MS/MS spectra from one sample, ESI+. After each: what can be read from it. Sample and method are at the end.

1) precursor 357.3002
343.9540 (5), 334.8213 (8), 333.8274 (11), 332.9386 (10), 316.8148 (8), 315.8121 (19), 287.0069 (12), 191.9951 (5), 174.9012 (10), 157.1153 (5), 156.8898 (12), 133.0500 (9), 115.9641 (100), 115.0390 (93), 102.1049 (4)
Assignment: The ion is C21H41O4+. A better scan would help confirm this. Much of the strong signal is not assigned to this ion. Retention 2.2 min.

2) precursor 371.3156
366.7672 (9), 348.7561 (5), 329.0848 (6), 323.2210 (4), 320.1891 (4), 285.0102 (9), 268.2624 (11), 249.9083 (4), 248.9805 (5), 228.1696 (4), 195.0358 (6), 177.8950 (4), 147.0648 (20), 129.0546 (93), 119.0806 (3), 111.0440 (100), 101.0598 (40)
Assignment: Likely formula C22H42O4 ([M+H]+, ion C22H43O4+). Retention 2.4 min.
Fragment ions: 101.0598: C5H9O2+; 111.0440: C6H7O2+; 129.0546: C6H9O3+; 147.0648: C6H11O4+
Possible structures for C22H42O4 [M+H]+ (probability): 30% Di(2-ethylhexyl) adipate, CCCCC(CC)COC(=O)CCCCC(=O)OCC(CC)CCCC; 7% Dioctyl adipate, CCCCCCCCOC(=O)CCCCC(=O)OCCCCCCCC; 63% other

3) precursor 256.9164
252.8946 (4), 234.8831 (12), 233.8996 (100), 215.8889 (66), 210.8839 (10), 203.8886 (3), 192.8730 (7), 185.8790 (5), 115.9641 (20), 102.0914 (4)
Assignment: Reads as inorganic or metal-containing ion. Retention 1.8 min.

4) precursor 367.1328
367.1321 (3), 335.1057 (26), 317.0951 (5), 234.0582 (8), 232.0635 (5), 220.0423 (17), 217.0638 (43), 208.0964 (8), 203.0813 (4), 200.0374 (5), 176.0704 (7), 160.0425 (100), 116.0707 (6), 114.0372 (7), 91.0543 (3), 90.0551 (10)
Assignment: Likely COC(=O)C(NC(=O)Cc1ccccc1)C1NC(C(=O)O)C(C)(C)S1 (C17H22N2O5S, [M+H]+). Likely class: Carboxylic acids and derivatives. Retention 2.7 min.
Fragment ions: 90.0551: C3H8NO2+; 114.0372: C5H8NS+; 116.0707: C5H10NO2+; 160.0425: C6H10NO2S+ from *C1NC(C(=O)O)C(C)(C)S1; 176.0704: C10H10NO2+; 200.0374: C8H10NO3S+; 203.0813: C11H11N2O2+; 208.0964: C11H14NO3+ from *C(NC(=O)Cc1ccccc1)C(=O)OC; 220.0423: C11H10NO2S+; 232.0635: C9H14NO4S+ from *C(C(=O)OC)C1NC(C(=O)O)C(C)(C)S1; 234.0582: C12H12NO2S+; 317.0951: C16H17N2O3S+ loss of CH6O2; 335.1057: C16H19N2O4S+ loss of CH4O; 367.1321: C17H23N2O5S+ (precursor)
Possible structures for C17H22N2O5S [M+H]+ (probability): 72% COC(=O)C(NC(=O)Cc1ccccc1)C1NC(C(=O)O)C(C)(C)S1; 28% other

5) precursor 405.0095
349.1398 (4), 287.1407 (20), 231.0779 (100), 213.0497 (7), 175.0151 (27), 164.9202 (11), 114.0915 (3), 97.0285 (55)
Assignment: The ion is C9H15N2O12P2+. Retention 2.6 min.

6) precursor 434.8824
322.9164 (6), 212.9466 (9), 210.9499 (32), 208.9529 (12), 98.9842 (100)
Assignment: Reads as inorganic or metal-containing ion. Retention 1.5 min.

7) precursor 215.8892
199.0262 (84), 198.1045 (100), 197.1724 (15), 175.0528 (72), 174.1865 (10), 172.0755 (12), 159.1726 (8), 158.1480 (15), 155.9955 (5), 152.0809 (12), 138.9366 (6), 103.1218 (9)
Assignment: Reads as inorganic or metal-containing ion. A better scan would help confirm this. Retention 2.0 min.

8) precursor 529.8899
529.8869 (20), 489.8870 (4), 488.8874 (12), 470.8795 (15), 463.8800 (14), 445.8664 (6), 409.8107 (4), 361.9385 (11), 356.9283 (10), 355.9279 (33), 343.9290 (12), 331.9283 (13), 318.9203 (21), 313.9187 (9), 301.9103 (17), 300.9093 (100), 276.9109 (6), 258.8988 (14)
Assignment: Reads as inorganic or metal-containing ion. Retention 2.1 min.

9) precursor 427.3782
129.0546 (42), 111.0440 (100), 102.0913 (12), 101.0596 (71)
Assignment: Likely formula C26H50O4 ([M+H]+, ion C26H51O4+). Retention 2.3 min.
Fragment ions: 101.0596: C5H9O2+; 111.0440: C6H7O2+; 129.0546: C6H9O3+
Possible structures for C26H50O4 [M+H]+ (probability): 21% bis(8-methylnonyl) hexanedioate, CC(C)CCCCCCCOC(=O)CCCCC(=O)OCCCCCCCC(C)C; 8% didecyl hexanedioate, CCCCCCCCCCOC(=O)CCCCC(=O)OCCCCCCCCCC; 3% bis(5-methyl-2-propan-2-ylhexyl) hexanedioate, CC(C)CCC(COC(=O)CCCCC(=O)OCC(CCC(C)C)C(C)C)C(C)C; 68% other

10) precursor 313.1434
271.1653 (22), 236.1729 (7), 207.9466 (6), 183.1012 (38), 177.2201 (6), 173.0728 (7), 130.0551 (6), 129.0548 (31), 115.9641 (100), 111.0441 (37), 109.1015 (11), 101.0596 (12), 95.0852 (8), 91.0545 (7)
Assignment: Best ion formula, uncertain: C19H21O4+. Retention 2.0 min.
Fragment ions: 91.0545: C7H7+; 95.0852: C7H11+; 101.0596: C5H9O2+; 109.1015: C8H13+; 111.0441: C6H7O2+; 129.0548: C6H9O3+; 183.1012: C10H15O3+

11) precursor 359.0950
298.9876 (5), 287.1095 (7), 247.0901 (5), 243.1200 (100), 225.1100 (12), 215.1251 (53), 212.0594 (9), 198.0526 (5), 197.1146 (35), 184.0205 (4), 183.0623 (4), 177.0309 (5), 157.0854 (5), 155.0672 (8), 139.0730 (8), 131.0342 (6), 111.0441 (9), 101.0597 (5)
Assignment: Tentative formulas, best first: C13H20NaO10+ 0.38. Retention 2.6 min.

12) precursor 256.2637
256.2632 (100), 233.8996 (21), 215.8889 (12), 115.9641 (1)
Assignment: Best ion formula, uncertain: C16H34NO+. A better scan would help confirm this. Retention 2.1 min.

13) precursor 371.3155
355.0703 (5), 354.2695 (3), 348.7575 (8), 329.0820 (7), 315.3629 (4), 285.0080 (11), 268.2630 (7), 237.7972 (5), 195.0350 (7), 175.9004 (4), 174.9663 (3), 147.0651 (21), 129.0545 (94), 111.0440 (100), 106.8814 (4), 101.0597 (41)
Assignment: Likely formula C22H42O4 ([M+H]+, ion C22H43O4+). Likely class: Fatty Acyls. Retention 1.3 min.
Fragment ions: 101.0597: C5H9O2+; 111.0440: C6H7O2+; 129.0545: C6H9O3+; 147.0651: C6H11O4+
Possible structures for C22H42O4 [M+H]+ (probability): 30% Di(2-ethylhexyl) adipate, CCCCC(CC)COC(=O)CCCCC(=O)OCC(CC)CCCC; 7% Dioctyl adipate, CCCCCCCCOC(=O)CCCCC(=O)OCCCCCCCC; 63% other

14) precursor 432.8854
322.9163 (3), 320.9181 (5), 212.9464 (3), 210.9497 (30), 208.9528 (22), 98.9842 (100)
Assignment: Reads as inorganic or metal-containing ion. Retention 2.3 min.

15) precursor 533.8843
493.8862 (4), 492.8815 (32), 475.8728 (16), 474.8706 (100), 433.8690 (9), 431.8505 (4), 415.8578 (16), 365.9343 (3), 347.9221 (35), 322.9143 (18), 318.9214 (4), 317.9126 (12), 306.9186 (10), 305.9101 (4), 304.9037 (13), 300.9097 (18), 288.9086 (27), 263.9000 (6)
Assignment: Reads as inorganic or metal-containing ion. Retention 2.1 min.

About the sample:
Organism: Homo sapiens
MS platform: LTQ Orbitrap Velos
Material: cultured lung cells, lipid extract
Method: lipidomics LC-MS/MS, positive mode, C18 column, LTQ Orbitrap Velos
Time: 12 h
Treatment: pandemic H1N1 influenza virus (Cal04)
Extract: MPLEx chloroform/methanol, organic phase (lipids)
Strain: Calu-3
Data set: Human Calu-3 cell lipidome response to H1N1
Keywords: omics, lipidomics, H7N9
Repository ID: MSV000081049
